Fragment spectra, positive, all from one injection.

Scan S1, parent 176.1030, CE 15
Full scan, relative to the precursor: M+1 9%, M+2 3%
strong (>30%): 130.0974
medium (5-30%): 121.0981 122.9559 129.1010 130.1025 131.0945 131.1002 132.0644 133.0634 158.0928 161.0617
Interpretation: Best ion formula, uncertain: C6H14N3O3+. RT = 10.2 min.
Peaks: 121.0981 C4H13N2O2+ (loss of C2HNO); 130.0974 C5H12N3O+ (loss of CH2O2); 158.0928 C6H12N3O2+ (loss of H2O)

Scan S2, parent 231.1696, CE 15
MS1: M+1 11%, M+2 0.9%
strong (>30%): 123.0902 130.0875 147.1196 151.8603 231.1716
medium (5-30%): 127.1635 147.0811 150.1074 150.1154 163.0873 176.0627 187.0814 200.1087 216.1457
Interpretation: Best ion formula, uncertain: C11H23N2O3+. This ion alone may not settle the call. Much of the strong signal is not assigned to this ion. RT = 10.3 min

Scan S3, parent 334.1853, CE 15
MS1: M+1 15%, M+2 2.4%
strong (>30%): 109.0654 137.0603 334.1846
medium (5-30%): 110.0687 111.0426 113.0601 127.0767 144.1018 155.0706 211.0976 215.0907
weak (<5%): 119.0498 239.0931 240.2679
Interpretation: A weak lead: CAR 8:1;O3, C15H27NO7, [M+H]+. RT = 10.2 min.
Peaks: 109.0654 C7H9O+; 113.0601 C6H9O2+; 119.0498 C8H7O+; 127.0767 C7H11O2+; 137.0603 C8H9O2+; 144.1018 C7H14NO2+; 155.0706 C8H11O3+; 215.0907 C10H15O5+; 239.0931 C12H15O5+ (loss of C3H13NO2); 334.1846 C15H28NO7+ (precursor)

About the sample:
MS platform: Waters SYNAPT G2-S
